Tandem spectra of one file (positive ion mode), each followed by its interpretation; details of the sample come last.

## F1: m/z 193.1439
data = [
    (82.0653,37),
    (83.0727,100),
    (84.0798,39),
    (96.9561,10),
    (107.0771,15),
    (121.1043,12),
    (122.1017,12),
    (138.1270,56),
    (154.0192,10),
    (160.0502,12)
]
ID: Small ions: 84.0798 C5H10N+, 82.0653 C5H8N+. No formula scored well. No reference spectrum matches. It comes off at 4.9 min.

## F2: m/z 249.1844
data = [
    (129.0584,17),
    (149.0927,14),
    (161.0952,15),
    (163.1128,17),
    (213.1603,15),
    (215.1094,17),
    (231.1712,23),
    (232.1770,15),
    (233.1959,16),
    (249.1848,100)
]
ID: Best ion formula, uncertain: C16H25O2+. This scan alone may not settle the call. It comes off at 4.9 min.

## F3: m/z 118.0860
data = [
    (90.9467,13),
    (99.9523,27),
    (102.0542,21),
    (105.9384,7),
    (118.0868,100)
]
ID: Best ion formula, uncertain: C5H12NO2+. It comes off at 4.9 min.

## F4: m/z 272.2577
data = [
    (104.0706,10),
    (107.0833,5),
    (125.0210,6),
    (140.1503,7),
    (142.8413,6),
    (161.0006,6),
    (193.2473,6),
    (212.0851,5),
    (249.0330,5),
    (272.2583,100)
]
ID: Best ion formula, uncertain: C16H34NO2+. This scan alone may not settle the call. It comes off at 5.0 min.

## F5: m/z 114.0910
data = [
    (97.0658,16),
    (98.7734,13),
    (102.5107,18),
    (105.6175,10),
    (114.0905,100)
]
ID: Ion formula C6H12NO+; adduct and structure open. This scan alone may not settle the call. It comes off at 5.1 min.

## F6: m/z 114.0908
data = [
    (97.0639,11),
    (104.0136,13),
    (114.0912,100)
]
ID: Best ion formula, uncertain: C6H12NO+. This scan alone may not settle the call. It comes off at 5.1 min.

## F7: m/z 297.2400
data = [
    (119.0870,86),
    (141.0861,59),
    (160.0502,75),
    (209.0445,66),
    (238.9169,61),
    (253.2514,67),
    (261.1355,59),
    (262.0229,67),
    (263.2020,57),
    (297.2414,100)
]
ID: Best ion formula, uncertain: C18H33O3+. This scan alone may not settle the call. Some main peaks are unassigned, so the spectrum may be mixed. It comes off at 5.1 min.

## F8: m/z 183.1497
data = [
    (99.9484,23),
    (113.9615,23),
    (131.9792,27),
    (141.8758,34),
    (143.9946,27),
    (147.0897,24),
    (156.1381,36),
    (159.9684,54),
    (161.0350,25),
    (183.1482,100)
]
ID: Precursor loses HCN to 156.1381. No formula scored well. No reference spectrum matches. It comes off at 5.1 min.

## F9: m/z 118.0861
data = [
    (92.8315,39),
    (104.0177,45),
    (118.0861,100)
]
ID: Best ion formula, uncertain: C5H12NO2+. This scan alone may not settle the call. It comes off at 5.1 min.

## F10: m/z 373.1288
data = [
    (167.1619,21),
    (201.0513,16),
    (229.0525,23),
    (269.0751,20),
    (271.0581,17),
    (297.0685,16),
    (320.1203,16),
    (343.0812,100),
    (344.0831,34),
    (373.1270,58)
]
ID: Ion C20H21O7+, likely [M+H]+ of C20H20O7; structure open. Some main peaks are unassigned, so the spectrum may be mixed. It comes off at 5.1 min.

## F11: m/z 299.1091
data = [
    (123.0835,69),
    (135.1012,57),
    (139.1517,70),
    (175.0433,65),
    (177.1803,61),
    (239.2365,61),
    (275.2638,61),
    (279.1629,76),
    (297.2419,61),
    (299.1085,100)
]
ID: Ion formula C12H20NaO7+; adduct and structure open. This ion alone may not settle the call. Some main peaks are unassigned, so the spectrum may be mixed. It comes off at 5.2 min.

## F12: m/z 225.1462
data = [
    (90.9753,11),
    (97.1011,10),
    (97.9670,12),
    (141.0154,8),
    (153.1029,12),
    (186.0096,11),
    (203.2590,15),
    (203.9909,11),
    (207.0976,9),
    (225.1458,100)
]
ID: Best ion formula, uncertain: C11H22NaO3+. This ion alone may not settle the call. It comes off at 5.2 min.

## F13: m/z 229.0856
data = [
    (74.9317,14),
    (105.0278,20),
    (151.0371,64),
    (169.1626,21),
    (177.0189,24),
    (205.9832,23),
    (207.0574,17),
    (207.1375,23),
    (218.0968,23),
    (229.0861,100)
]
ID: Best ion formula, uncertain: C14H13O3+. Some main peaks are unassigned, so the spectrum may be mixed. It comes off at 5.3 min.

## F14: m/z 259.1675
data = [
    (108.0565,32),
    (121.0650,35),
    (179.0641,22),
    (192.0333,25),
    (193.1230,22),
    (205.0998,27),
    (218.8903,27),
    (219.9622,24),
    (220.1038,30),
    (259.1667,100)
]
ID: Ion formula C15H24NaO2+; adduct and structure open. This ion alone may not settle the call. It comes off at 5.3 min.

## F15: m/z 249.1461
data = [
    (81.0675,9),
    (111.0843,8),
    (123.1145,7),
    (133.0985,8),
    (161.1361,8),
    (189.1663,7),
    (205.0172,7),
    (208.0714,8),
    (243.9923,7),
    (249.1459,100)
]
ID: Ion formula C13H22NaO3+; adduct and structure open. This ion alone may not settle the call. It comes off at 5.3 min.

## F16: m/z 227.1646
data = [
    (109.1019,18,"C8H13+"),
    (135.1194,19),
    (149.1328,58,"C11H17+"),
    (153.1277,32,"C10H17O+"),
    (154.1230,17),
    (167.1416,25,"C11H19O+"),
    (195.1380,100,"C12H19O2+"),
    (196.1377,30),
    (209.1547,45,"C13H21O2+"),
    (227.1682,27)
]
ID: Tentatively Methyl dihydrojasmonate, CCCCCC1C(=O)CCC1CC(=O)OC (C13H22O3, [M+H]+). It comes off at 5.3 min.
Possible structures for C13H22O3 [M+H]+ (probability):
  Methyl dihydrojasmonate, CCCCCC1C(=O)CCC1CC(=O)OC, p=56%
  methyl 2-[2-(3-methylbutyl)-3-oxocyclopentyl]acetate, COC(=O)CC1CCC(=O)C1CCC(C)C, p=6%
  other, p=38%

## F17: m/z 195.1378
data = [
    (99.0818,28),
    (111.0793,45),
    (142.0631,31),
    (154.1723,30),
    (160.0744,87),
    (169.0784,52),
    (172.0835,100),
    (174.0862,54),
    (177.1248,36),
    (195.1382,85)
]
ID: Best ion formula, uncertain: C12H19O2+. Possibly formed in the source. Some main peaks are unassigned, so the spectrum may be mixed. It comes off at 5.4 min.

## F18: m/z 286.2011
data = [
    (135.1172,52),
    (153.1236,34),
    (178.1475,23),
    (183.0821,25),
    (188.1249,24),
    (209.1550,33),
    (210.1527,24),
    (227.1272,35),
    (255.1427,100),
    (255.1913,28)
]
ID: Best ion formula, uncertain: C15H28NO4+. Some main peaks are unassigned, so the spectrum may be mixed. It comes off at 5.4 min.

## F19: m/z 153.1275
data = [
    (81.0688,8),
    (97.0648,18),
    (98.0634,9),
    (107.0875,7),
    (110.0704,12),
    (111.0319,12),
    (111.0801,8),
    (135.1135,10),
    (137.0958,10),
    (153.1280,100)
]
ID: Ion formula C10H17O+; adduct and structure open. Possibly formed in the source. It comes off at 5.4 min.

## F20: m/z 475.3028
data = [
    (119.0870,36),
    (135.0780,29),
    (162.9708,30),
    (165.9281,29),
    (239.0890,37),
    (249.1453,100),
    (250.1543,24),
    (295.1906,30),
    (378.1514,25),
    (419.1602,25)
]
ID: Best ion formula, uncertain: C26H44NaO6+. This ion alone may not settle the call. Some main peaks are unassigned, so the spectrum may be mixed. It comes off at 5.4 min.

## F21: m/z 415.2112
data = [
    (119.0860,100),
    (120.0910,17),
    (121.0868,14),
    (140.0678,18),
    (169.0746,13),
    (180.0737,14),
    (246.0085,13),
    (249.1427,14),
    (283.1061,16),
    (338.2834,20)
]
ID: Best ion formula, uncertain: C24H31O6+. Some main peaks are unassigned, so the spectrum may be mixed. It comes off at 5.4 min.

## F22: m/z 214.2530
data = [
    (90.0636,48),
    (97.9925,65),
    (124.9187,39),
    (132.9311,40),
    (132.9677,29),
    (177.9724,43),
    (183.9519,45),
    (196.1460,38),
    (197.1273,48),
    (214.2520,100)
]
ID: Best ion formula, uncertain: C14H32N+. Some main peaks are unassigned, so the spectrum may be mixed. It comes off at 5.6 min.

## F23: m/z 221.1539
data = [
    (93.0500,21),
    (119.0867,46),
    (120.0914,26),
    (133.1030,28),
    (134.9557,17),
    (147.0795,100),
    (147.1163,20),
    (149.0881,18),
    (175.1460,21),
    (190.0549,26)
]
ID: Ion formula C14H21O2+; adduct and structure open. It comes off at 5.6 min.

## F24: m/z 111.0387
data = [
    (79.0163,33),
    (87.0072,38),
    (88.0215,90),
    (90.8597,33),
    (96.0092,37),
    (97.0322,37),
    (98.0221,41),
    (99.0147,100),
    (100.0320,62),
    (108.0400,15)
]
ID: No formula scored well. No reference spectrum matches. It comes off at 5.6 min.

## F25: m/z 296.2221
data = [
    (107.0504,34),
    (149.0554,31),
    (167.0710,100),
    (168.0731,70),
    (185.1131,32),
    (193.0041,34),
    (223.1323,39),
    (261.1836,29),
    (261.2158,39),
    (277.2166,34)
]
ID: Best ion formula, uncertain: C17H30NO3+. Some main peaks are unassigned, so the spectrum may be mixed. It comes off at 5.7 min.

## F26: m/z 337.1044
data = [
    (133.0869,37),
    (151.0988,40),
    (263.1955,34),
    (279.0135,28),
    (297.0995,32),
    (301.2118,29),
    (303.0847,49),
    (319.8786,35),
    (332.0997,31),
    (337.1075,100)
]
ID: Best ion formula, uncertain: C18H18NaO5+. This ion alone may not settle the call. Some main peaks are unassigned, so the spectrum may be mixed. It comes off at 5.7 min.

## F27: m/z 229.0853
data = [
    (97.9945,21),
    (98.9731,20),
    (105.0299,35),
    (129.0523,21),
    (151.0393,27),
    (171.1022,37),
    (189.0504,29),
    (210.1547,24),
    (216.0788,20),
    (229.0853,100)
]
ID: Ion formula C14H13O3+; adduct and structure open. This scan alone may not settle the call. Some main peaks are unassigned, so the spectrum may be mixed. It comes off at 5.8 min.

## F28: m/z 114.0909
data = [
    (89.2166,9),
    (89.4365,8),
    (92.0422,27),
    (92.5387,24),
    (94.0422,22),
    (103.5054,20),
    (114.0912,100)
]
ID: Best ion formula, uncertain: C6H12NO+. It comes off at 5.8 min.

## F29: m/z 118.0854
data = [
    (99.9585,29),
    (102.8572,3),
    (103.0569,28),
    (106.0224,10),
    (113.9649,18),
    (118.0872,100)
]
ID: Ion formula C5H12NO2+; adduct and structure open. This scan alone may not settle the call. It comes off at 5.9 min.

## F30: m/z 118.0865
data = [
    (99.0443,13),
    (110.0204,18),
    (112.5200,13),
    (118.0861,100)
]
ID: Best ion formula, uncertain: C5H12NO2+. This scan alone may not settle the call. It comes off at 5.9 min.

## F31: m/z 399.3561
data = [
    (97.1031,11),
    (157.0863,9,"C8H13O3+"),
    (253.1407,8),
    (268.1956,8),
    (296.2950,100,"C19H38NO+"),
    (296.3359,11),
    (314.2060,8),
    (332.2122,8),
    (341.2150,8),
    (357.1500,8)
]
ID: Best ion formula, uncertain: C23H47N2O3+. It comes off at 6.0 min.
Possible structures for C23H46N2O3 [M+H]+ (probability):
  pendecamaine, CCCCCCCCCCCCCCCC(=O)NCCC[N+](C)(C)CC(=O)[O-], p=50%
  other, p=50%

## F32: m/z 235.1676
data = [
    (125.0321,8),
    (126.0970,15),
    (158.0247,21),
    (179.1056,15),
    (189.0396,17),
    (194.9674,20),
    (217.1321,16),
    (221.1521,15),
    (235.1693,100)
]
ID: Ion formula C15H23O2+; adduct and structure open. This scan alone may not settle the call. It comes off at 6.1 min.

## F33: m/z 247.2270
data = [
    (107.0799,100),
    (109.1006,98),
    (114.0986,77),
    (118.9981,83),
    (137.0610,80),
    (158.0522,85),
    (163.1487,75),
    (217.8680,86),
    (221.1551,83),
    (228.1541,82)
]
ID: Ion formula C14H31O3+; adduct and structure open. This scan alone may not settle the call. Some main peaks are unassigned, so the spectrum may be mixed. It comes off at 6.1 min.

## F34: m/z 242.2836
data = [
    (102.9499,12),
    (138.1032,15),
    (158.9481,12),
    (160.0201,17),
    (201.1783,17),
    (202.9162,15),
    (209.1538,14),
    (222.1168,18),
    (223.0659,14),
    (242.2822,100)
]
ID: Best ion formula, uncertain: C16H36N+. This scan alone may not settle the call. Some main peaks are unassigned, so the spectrum may be mixed. It comes off at 6.2 min.

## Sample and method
Species named by the depositors: Homo sapiens
Mass spectrometer: maXis
Study design: Personal beauty products brought in by volunteers were analysed by LC-MS/MS to catalogue ingredients that later appear on skin. The products were sampled before the study (T0) and when volunteers returned to their normal routine (weeks 7-9). Each run is one product from one volunteer.
This injection: method: UPLC-Q-TOF maXis positive mode; material: personal beauty product
Data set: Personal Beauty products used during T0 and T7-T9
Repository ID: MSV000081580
